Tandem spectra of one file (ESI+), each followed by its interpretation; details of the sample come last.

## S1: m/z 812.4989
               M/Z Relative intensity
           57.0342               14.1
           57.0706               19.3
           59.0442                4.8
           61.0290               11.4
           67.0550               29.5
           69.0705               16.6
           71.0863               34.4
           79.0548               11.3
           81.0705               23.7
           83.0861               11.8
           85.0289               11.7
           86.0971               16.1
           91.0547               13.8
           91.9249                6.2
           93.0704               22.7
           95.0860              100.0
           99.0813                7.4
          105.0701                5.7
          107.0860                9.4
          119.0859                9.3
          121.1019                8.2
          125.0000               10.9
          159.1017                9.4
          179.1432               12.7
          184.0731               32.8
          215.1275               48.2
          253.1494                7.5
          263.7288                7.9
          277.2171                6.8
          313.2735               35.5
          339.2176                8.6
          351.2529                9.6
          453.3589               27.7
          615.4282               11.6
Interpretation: Low-mass fragments fit 159.1017 C8H15O3+, 121.1019 C9H13+, 119.0859 C9H11+, 107.0860 C8H11+, 105.0701 C8H9+, 95.0860 C7H11+, 93.0704 C7H9+, 91.0547 C7H7+, 86.0971 C5H12N+, 85.0289 C4H5O2+, 83.0861 C6H11+, 81.0705 C6H9+, 79.0548 C6H7+, 69.0705 C5H9+, 61.0290 C2H5O2+. CE 27.5.

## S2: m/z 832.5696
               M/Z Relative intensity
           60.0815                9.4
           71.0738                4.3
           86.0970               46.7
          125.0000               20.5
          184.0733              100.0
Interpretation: Best ion formula, uncertain: C44H83NO11P+. Class: Glycerophospholipids. (p = 0.72). CE 27.5.
Peak formulas, by exact mass: 184.0733: C5H15NO4P+; 125.0000: C2H6O4P+; 86.0970: C5H12N+; 60.0815: C3H10N+

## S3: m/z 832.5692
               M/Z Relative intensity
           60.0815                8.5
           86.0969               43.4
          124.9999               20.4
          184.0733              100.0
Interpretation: Best ion formula, uncertain: C44H83NO11P+. (p = 0.72). CE 27.5.
Peak formulas, by exact mass: 184.0733: C5H15NO4P+; 124.9999: C2H6O4P+; 86.0969: C5H12N+; 60.0815: C3H10N+

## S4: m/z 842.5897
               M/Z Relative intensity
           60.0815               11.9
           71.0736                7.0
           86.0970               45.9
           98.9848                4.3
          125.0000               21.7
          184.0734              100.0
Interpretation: A weak lead: PC 38:4;O2, C46H84NO10P, [M+H]+. (p = 0.68). CE 27.5.
Peak formulas, by exact mass: 184.0734: C5H15NO4P+; 125.0000: C2H6O4P+; 98.9848: H4O4P+; 86.0970: C5H12N+; 60.0815: C3H10N+

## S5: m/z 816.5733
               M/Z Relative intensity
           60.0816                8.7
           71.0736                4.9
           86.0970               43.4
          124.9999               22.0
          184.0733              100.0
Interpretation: Best ion formula, uncertain: C44H83NO10P+. Class: Glycerophospholipids. (p = 0.81). CE 27.5.
Peak formulas, by exact mass: 184.0733: C5H15NO4P+; 124.9999: C2H6O4P+; 86.0970: C5H12N+; 60.0816: C3H10N+

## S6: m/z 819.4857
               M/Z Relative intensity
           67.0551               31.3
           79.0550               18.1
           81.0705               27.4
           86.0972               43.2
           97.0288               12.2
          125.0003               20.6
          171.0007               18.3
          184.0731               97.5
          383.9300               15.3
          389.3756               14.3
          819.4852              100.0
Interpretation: Low-mass fragments fit 97.0288 C5H5O2+, 81.0705 C6H9+. CE 27.5.

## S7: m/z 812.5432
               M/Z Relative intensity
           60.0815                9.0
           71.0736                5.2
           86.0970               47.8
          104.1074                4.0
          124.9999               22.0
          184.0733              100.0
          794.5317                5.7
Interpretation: Likely formula C44H78NO10P ([M+H]+, ion C44H79NO10P+). Class: Glycerophospholipids. (p = 0.72). CE 27.5.
Peak formulas, by exact mass: 184.0733: C5H15NO4P+; 124.9999: C2H6O4P+; 104.1074: C5H14NO+; 86.0970: C5H12N+; 60.0815: C3H10N+

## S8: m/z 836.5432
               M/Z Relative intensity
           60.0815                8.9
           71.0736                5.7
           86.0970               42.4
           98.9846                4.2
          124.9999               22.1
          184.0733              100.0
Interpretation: Best ion formula, uncertain: C46H79NO10P+. The call may need more than this one scan. (p = 0.50). CE 27.5.
Peak formulas, by exact mass: 184.0733: C5H15NO4P+; 124.9999: C2H6O4P+; 98.9846: H4O4P+

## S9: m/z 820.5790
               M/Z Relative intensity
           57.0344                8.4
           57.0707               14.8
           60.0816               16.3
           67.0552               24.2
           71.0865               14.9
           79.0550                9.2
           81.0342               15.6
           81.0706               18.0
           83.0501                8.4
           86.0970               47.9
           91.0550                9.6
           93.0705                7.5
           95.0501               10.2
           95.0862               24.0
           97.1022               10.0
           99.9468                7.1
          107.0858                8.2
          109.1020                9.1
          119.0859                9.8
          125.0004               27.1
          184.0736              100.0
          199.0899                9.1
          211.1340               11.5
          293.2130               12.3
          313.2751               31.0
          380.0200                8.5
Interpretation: Low-mass fragments fit 119.0859 C9H11+, 107.0858 C8H11+, 95.0862 C7H11+, 93.0705 C7H9+, 86.0970 C5H12N+, 81.0342 C5H5O+. CE 27.5.

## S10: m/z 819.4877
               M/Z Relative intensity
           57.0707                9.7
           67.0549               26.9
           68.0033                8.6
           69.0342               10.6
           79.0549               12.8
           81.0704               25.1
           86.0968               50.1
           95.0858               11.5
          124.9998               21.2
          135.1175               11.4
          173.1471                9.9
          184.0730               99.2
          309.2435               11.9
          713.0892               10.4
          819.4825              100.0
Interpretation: Low-mass fragments fit 135.1175 C10H15+, 95.0858 C7H11+, 86.0968 C5H12N+, 81.0704 C6H9+, 79.0549 C6H7+, 67.0549 C5H7+. CE 27.5.

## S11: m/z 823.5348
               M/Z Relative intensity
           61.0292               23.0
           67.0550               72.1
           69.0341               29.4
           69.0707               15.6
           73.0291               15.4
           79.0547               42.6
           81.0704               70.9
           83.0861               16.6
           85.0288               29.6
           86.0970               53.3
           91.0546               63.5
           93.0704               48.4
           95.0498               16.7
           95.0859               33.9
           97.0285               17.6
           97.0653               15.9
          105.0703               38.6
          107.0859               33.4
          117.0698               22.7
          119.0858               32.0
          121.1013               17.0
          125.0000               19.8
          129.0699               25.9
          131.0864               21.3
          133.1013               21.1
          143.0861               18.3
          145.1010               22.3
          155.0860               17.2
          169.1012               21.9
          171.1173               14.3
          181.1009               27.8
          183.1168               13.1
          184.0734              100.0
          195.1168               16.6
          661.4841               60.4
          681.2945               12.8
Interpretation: Precursor loses C6H10O5 to 661.4841. Low-mass fragments fit 171.1173 C13H15+, 169.1012 C13H13+, 155.0860 C12H11+, 145.1010 C11H13+, 143.0861 C11H11+, 133.1013 C10H13+, 129.0699 C10H9+, 121.1013 C9H13+, 119.0858 C9H11+, 117.0698 C9H9+, 107.0859 C8H11+, 105.0703 C8H9+, 97.0653 C6H9O+, 97.0285 C5H5O2+, 95.0859 C7H11+, 95.0498 C6H7O+, 93.0704 C7H9+, 91.0546 C7H7+, 86.0970 C5H12N+, 85.0288 C4H5O2+, 83.0861 C6H11+, 81.0704 C6H9+, 79.0547 C6H7+, 73.0291 C3H5O2+, 69.0341 C4H5O+. Commonly read as 91.0546 (benzyl or tropylium), though other structures fit. CE 27.5.

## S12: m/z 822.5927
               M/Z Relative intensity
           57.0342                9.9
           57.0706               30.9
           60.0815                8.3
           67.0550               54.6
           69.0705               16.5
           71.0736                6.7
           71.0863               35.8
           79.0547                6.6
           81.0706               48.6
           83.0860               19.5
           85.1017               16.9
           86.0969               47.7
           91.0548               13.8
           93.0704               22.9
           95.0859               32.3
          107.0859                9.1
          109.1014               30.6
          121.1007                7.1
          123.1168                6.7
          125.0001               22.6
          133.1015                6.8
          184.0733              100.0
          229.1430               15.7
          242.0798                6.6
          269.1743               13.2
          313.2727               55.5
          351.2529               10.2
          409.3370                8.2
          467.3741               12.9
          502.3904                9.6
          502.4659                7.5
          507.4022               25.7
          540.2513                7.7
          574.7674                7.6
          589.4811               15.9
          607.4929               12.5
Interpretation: Low-mass fragments fit 133.1015 C10H13+, 123.1168 C9H15+, 109.1014 C8H13+, 107.0859 C8H11+, 95.0859 C7H11+, 93.0704 C7H9+, 91.0548 C7H7+, 86.0969 C5H12N+, 85.1017 C6H13+, 83.0860 C6H11+, 81.0706 C6H9+, 79.0547 C6H7+, 69.0705 C5H9+. CE 27.5.

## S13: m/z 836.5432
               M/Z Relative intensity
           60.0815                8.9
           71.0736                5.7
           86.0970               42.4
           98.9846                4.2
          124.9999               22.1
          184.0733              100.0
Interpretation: Best ion formula, uncertain: C46H79NO10P+. The call may need more than this one scan. (p = 0.50). CE 27.5.
Peak formulas, by exact mass: 184.0733: C5H15NO4P+; 124.9999: C2H6O4P+; 98.9846: H4O4P+

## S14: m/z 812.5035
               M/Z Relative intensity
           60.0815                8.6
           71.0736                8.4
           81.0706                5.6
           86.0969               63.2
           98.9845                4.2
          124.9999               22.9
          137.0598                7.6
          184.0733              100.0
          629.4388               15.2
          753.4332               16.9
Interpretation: Precursor loses C3H9N to 753.4332. Low-mass fragments fit 86.0969 C5H12N+, 81.0706 C6H9+. CE 27.5.

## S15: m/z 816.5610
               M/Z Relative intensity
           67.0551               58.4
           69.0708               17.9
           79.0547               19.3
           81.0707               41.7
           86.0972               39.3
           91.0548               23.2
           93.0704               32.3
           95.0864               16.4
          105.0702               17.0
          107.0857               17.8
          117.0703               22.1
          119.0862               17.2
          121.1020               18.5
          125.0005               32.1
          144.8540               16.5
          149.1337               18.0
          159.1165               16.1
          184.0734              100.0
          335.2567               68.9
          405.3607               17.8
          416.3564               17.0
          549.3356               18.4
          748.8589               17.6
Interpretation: Low-mass fragments fit 119.0862 C9H11+, 117.0703 C9H9+, 107.0857 C8H11+, 105.0702 C8H9+, 93.0704 C7H9+, 91.0548 C7H7+, 79.0547 C6H7+. Commonly read as 91.0548 (benzyl or tropylium), though other structures fit. CE 27.5.

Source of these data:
Study organism: Physcomitrium patens
MS platform: Q Exactive
Data set: Reference metabolome of Physcomitrium patens, several tissues, redundant spectra removed
